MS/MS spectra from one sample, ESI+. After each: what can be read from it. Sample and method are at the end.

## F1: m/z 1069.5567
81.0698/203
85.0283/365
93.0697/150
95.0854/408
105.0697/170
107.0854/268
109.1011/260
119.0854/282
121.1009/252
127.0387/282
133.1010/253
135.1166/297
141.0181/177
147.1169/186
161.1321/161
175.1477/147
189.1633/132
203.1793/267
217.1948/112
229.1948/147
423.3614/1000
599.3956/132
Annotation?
[M+H]+ of C54H84O21; probably Soyasaponin bg, CC1=C(O)C(=O)CC(OC2CC(C)(C)CC3C4=CCC5C6(C)CCC(OC7OC(C(=O)O)C(O)C(O)C7OC7OC(CO)C(O)C(O)C7OC7OC(C)C(O)C(O)C7O)C(C)(CO)C6CCC5(C)C4(C)CCC23C)O1 or a near isomer. Energy setting: 27.5.
Peak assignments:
81.0698 C6H9+
85.0283 C4H5O2+
93.0697 C7H9+
95.0854 C7H11+
105.0697 C8H9+
107.0854 C8H11+
109.1011 C8H13+
119.0854 C9H11+
121.1009 C9H13+
127.0387 C6H7O3+
133.1010 C10H13+
135.1166 C10H15+
141.0181 C6H5O4+
147.1169 C11H15+
161.1321 C12H17+
175.1477 C13H19+
189.1633 C14H21+
203.1793 C15H23+
217.1948 C16H25+
229.1948 C17H25+
423.3614 C30H47O+
599.3956 C36H55O7+
Structure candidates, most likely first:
Soyasaponin bg, CC1=C(O)C(=O)CC(OC2CC(C)(C)CC3C4=CCC5C6(C)CCC(OC7OC(C(=O)O)C(O)C(O)C7OC7OC(CO)C(O)C(O)C7OC7OC(C)C(O)C(O)C7O)C(C)(CO)C6CCC5(C)C4(C)CCC23C)O1 as [M+H]+ (0.21)
Primulic acid, CC1OC(OC2C(OC3CCC4(C)C(CCC5(C)C4CC=C4C6CC(C)(C)CCC6(CO)C(O)CC45C)C3(C)C)OC(C(=O)O)C(OC3OC(COC4OC(CO)C(O)C(O)C4O)C(O)C(O)C3O)C2O)C(O)C(O)C1O as [M+H-2H2O]+ (0.03)
not listed (0.76)

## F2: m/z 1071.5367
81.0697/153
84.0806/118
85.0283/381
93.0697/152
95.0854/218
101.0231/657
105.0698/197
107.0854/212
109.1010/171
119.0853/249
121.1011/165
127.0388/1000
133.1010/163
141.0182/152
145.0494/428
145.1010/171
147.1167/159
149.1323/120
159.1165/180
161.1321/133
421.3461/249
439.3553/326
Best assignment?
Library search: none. No formula scored well. Low-mass fragments fit 161.1321 C12H17+, 159.1165 C12H15+, 149.1323 C11H17+, 147.1167 C11H15+, 145.1010 C11H13+, 145.0494 C6H9O4+, 141.0182 C6H5O4+, 133.1010 C10H13+, 127.0388 C6H7O3+, 121.1011 C9H13+, 119.0853 C9H11+, 109.1010 C8H13+, 107.0854 C8H11+, 105.0698 C8H9+, 101.0231 C4H5O3+, 95.0854 C7H11+, 93.0697 C7H9+, 85.0283 C4H5O2+, 84.0806 C5H10N+, 81.0697 C6H9+. Energy setting: 27.5.

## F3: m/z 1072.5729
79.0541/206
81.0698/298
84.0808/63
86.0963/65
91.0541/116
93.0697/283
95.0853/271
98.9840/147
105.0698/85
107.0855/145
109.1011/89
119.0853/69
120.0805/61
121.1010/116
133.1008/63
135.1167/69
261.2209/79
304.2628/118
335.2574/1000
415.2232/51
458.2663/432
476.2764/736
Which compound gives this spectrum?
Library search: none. No formula scored well. Low-mass fragments fit 135.1167 C10H15+, 133.1008 C10H13+, 121.1010 C9H13+, 120.0805 C8H10N+, 119.0853 C9H11+, 109.1011 C8H13+, 107.0855 C8H11+, 105.0698 C8H9+, 95.0853 C7H11+, 93.0697 C7H9+, 91.0541 C7H7+, 86.0963 C5H12N+, 84.0808 C5H10N+, 81.0698 C6H9+, 79.0541 C6H7+. Energy setting: 27.5.

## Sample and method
Organism listed for the study: Glycine max
MS platform: Q Exactive
Study: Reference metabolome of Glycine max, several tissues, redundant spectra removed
